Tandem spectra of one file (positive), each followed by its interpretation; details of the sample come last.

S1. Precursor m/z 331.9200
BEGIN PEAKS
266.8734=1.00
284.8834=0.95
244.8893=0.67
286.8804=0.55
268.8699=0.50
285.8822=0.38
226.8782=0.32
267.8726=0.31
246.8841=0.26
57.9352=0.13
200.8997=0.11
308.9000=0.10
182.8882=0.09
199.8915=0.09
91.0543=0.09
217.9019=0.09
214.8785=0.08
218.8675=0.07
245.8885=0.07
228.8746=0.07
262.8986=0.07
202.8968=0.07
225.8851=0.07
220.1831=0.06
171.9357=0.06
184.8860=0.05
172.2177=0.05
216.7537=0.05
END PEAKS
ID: Likely inorganic or metal-containing ion. Elutes at 6.1 min.

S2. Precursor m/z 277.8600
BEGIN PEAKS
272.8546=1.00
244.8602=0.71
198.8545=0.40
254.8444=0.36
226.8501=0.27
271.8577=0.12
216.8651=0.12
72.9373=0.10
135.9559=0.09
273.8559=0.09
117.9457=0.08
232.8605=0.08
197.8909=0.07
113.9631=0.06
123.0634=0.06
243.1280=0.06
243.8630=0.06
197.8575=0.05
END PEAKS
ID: Likely inorganic or metal-containing ion. Elutes at 6.1 min.

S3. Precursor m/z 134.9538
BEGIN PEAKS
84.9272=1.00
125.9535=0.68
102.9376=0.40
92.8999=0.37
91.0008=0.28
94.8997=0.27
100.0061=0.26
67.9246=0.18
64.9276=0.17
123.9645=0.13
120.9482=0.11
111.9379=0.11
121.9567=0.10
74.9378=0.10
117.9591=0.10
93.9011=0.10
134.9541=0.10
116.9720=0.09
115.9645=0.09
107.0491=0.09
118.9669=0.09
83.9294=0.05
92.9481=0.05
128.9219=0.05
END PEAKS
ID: Likely inorganic or metal-containing ion. Elutes at 6.1 min.

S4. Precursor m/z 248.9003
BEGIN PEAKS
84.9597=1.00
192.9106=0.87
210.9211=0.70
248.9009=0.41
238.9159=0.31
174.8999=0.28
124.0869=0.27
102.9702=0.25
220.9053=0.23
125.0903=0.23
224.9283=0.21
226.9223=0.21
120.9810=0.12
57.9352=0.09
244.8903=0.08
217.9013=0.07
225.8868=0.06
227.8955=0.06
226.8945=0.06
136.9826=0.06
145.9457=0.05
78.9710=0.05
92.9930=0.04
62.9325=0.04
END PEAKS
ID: Likely inorganic or metal-containing ion. Elutes at 6.3 min.

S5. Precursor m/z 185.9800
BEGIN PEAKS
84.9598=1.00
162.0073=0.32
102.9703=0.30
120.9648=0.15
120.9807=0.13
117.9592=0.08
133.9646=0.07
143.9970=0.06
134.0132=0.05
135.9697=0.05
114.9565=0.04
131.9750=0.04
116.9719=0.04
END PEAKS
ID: Likely inorganic or metal-containing ion. Elutes at 6.3 min.

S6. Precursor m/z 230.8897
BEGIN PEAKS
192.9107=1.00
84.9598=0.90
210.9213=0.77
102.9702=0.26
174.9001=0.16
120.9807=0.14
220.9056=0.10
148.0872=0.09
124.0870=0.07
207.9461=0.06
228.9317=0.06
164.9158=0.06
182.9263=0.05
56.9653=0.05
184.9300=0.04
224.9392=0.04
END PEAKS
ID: Likely inorganic or metal-containing ion. Elutes at 6.3 min.

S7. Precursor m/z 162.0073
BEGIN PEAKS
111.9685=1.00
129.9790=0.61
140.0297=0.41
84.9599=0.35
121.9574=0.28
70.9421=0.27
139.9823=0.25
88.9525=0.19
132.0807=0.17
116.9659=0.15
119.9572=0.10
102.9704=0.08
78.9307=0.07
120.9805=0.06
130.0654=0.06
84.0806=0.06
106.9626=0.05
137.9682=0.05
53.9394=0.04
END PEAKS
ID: Likely inorganic or metal-containing ion. Elutes at 6.4 min.

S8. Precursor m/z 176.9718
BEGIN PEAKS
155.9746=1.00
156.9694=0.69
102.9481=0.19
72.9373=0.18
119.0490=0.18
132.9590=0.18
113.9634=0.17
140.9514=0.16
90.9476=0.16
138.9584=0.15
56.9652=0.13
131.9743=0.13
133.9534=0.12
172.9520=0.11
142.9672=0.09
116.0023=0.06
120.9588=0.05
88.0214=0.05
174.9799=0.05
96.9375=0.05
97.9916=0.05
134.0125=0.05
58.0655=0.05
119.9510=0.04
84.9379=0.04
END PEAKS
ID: Likely inorganic or metal-containing ion. Elutes at 6.5 min.

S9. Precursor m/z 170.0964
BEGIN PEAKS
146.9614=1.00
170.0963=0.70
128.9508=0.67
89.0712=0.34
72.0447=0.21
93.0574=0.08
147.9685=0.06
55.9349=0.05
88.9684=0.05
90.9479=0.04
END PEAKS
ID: Tentative composition C12H12N+. Much of the strong signal is not assigned to this ion. Elutes at 7.7 min.

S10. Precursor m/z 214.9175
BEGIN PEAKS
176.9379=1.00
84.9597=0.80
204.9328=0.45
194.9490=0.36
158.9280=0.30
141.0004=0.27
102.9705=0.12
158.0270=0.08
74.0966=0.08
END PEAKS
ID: Likely inorganic or metal-containing ion. Elutes at 9.6 min.

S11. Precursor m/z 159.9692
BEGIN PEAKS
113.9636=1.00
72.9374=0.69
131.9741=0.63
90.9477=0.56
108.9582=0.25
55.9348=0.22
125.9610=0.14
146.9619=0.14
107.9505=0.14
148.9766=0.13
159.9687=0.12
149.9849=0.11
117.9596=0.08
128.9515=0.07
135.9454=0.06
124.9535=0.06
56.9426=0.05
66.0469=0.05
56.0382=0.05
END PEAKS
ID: Likely inorganic or metal-containing ion. Elutes at 9.8 min.

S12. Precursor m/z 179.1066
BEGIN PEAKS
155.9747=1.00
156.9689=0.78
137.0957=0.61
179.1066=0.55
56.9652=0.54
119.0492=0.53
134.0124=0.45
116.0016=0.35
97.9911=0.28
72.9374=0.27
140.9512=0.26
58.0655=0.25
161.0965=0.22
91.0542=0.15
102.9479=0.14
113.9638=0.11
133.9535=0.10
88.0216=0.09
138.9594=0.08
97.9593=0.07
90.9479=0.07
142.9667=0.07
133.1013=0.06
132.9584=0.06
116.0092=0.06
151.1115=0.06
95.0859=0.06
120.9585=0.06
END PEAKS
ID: C11H15O2+; most likely C11H14O2 as [M+H]+. No structure assigned. Elutes at 10.2 min.

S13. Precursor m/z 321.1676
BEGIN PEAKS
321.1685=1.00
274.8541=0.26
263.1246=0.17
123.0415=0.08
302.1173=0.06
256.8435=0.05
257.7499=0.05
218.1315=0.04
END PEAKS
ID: C16H26NaO5+; most likely C16H26O5 as [M+Na]+. No structure assigned. Elutes at 10.3 min.

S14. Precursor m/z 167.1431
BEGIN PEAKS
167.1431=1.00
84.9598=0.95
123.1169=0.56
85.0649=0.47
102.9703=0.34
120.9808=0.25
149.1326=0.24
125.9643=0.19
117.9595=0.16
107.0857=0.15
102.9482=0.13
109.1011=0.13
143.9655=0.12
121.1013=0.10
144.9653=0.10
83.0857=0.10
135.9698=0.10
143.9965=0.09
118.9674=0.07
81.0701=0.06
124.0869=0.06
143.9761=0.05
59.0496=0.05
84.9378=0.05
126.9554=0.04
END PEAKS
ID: C11H19O+; most likely C11H18O as [M+H]+. No structure assigned. Elutes at 10.3 min.

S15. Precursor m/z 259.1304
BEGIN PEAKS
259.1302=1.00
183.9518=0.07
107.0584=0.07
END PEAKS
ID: Composition C14H20NaO3+; not identified further. Another ion of the same compound would help confirm this. Elutes at 10.3 min.

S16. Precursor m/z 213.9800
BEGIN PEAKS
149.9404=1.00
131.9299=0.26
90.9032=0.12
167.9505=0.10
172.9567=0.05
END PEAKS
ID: Likely inorganic or metal-containing ion. Elutes at 10.4 min.

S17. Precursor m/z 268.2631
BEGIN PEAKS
268.2634=1.00 precursor
226.2535=0.40 C15H32N+ (C2H2O lost)
69.0702=0.30 C5H9+
83.0855=0.29 C6H11+
57.0703=0.26 C4H9+
97.1012=0.13 C7H13+
111.1170=0.10 C8H15+
71.0858=0.08 C5H11+
60.0448=0.08 C2H6NO+
85.1010=0.07 C6H13+
205.1927=0.06
109.1016=0.06 C8H13+
95.0852=0.06 C7H11+
128.1075=0.06 C7H14NO+
91.0537=0.05 C7H7+
118.0845=0.05
59.9415=0.05
END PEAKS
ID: C17H34NO+; most likely C17H33NO as [M+H]+. No structure assigned. Elutes at 10.4 min.
Possible structures for C17H33NO [M+H]+ (probability): N-[(E)-pentadec-2-enyl]acetamide, CCCCCCCCCCCCC=CCNC(C)=O 0.26 | something else 0.74

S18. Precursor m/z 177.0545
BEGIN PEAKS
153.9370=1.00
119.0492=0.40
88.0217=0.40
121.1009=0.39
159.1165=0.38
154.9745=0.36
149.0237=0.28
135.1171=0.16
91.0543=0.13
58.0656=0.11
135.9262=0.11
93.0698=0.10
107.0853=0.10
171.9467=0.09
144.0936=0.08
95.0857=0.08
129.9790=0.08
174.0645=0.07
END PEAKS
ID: Tentative composition C10H9O3+. The call may need more than this one scan. Much of the strong signal is not assigned to this ion. Elutes at 10.4 min.

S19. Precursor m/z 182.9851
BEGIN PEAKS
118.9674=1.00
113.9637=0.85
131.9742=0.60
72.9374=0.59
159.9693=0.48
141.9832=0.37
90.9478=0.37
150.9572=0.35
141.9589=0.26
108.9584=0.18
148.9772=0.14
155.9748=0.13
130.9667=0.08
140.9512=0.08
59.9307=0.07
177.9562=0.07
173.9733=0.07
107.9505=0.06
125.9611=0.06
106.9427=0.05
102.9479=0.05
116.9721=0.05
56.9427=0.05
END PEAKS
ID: Likely inorganic or metal-containing ion. Elutes at 10.5 min.

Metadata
Mass spectrometer: Q Exactive
Method: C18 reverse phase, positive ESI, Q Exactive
Run type: blank
Dataset: ONR Primary Bile acids
